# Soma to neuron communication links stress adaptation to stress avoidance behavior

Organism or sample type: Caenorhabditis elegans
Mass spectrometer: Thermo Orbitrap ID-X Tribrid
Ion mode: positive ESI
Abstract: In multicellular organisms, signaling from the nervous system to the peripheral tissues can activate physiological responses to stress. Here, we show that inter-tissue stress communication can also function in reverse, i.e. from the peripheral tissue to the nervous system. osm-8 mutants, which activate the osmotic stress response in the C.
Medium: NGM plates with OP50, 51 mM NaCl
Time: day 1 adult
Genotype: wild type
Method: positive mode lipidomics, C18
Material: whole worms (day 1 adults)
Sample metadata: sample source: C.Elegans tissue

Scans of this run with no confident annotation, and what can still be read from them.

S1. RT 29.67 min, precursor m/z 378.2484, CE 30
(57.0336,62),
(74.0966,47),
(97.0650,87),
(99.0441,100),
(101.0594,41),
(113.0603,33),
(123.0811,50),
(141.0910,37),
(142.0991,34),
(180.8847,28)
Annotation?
Best ion formula, uncertain: C18H36NO7+. The spectrum may be mixed.
Annotated peaks: 57.0336 C3H5O+; 97.0650 C6H9O+; 99.0441 C5H7O2+; 101.0594 C5H9O2+; 113.0603 C6H9O2+; 123.0811 C8H11O+; 141.0910 C8H13O2+

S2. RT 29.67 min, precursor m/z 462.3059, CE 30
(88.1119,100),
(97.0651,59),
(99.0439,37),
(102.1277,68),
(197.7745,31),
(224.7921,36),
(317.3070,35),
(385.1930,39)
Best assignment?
Best ion formula, uncertain: C23H44NO8+. This ion alone may not settle the call. The spectrum may be mixed.
Annotated peaks: 88.1119 C5H14N+; 97.0651 C6H9O+; 99.0439 C5H7O2+; 102.1277 C6H16N+

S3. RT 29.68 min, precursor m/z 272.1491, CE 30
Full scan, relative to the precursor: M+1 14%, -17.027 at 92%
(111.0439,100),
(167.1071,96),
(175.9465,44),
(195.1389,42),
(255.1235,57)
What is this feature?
C13H22NO5+; most likely C13H18O5 as [M+NH4]+. No structure assigned. A better scan would help confirm this.
Annotated peaks: 111.0439 C6H7O2+; 167.1071 C10H15O2+

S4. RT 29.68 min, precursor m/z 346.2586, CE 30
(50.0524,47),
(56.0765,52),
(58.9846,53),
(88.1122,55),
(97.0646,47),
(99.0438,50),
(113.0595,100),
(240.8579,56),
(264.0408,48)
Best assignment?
Best ion formula, uncertain: C18H36NO5+. Much of the strong signal is not assigned to this ion. The spectrum may be mixed.

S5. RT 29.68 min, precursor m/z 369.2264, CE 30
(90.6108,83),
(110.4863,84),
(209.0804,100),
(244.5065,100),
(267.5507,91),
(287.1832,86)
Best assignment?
Best ion formula, uncertain: C20H33O6+. This ion alone may not settle the call. Much of the strong signal is not assigned to this ion. The spectrum may be mixed.

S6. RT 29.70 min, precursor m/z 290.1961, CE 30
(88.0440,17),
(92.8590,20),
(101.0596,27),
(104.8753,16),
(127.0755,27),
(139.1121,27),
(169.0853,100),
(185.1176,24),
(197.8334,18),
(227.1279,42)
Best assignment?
C14H28NO5+; most likely C14H24O5 as [M+NH4]+. No structure assigned. Much of the strong signal is not assigned to this ion. The spectrum may be mixed.

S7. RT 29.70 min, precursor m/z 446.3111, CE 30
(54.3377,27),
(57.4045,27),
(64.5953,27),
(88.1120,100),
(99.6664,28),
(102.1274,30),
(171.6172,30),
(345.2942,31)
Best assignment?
Best ion formula, uncertain: C23H44NO7+. A better scan would help confirm this. Much of the strong signal is not assigned to this ion. The spectrum may be mixed.

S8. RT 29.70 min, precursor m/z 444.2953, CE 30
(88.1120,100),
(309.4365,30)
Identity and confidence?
Best ion formula, uncertain: C23H42NO7+. A better scan would help confirm this. The spectrum may be mixed.
Annotated peaks: 88.1120 C5H14N+

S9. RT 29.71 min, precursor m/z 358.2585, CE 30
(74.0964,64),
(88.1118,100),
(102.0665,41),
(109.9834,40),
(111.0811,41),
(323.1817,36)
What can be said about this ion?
Composition C19H36NO5+; not identified further. A better scan would help confirm this. The spectrum may be mixed.
Annotated peaks: 74.0964 C4H12N+; 88.1118 C5H14N+; 111.0811 C7H11O+

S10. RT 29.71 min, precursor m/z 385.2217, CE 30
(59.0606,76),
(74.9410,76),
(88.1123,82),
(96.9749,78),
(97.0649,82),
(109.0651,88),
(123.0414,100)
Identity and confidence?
Best ion formula, uncertain: C20H33O7+. This ion alone may not settle the call. Much of the strong signal is not assigned to this ion. The spectrum may be mixed.

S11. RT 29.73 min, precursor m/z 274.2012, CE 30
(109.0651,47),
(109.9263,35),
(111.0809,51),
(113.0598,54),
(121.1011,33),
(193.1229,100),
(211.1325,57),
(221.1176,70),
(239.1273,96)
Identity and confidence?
Best ion formula, uncertain: C14H28NO4+. The spectrum may be mixed.

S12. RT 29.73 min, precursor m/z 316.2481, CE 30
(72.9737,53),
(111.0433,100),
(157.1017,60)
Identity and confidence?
Composition C17H34NO4+; not identified further. A better scan would help confirm this. The spectrum may be mixed.
Annotated peaks: 111.0433 C6H7O2+; 157.1017 C12H13+

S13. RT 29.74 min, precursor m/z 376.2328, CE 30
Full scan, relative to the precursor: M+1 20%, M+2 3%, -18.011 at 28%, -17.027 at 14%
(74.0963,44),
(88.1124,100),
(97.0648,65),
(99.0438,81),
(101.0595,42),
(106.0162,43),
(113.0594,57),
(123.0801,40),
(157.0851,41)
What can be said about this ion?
Best ion formula, uncertain: C18H34NO7+.
Annotated peaks: 74.0963 C4H12N+; 88.1124 C5H14N+; 97.0648 C6H9O+; 99.0438 C5H7O2+; 101.0595 C5H9O2+; 113.0594 C6H9O2+; 123.0801 C8H11O+; 157.0851 C8H13O3+

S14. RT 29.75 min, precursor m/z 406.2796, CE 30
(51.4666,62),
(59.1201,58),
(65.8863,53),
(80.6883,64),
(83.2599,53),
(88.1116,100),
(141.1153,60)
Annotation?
Best ion formula, uncertain: C20H40NO7+. A better scan would help confirm this. Much of the strong signal is not assigned to this ion. The spectrum may be mixed.

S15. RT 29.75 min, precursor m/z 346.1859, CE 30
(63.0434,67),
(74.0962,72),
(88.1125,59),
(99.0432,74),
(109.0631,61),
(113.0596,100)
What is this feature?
Composition C16H28NO7+; not identified further. A better scan would help confirm this. The spectrum may be mixed.
Annotated peaks: 63.0434 C2H7O2+; 74.0962 C4H12N+; 88.1125 C5H14N+; 99.0432 C5H7O2+; 113.0596 C6H9O2+
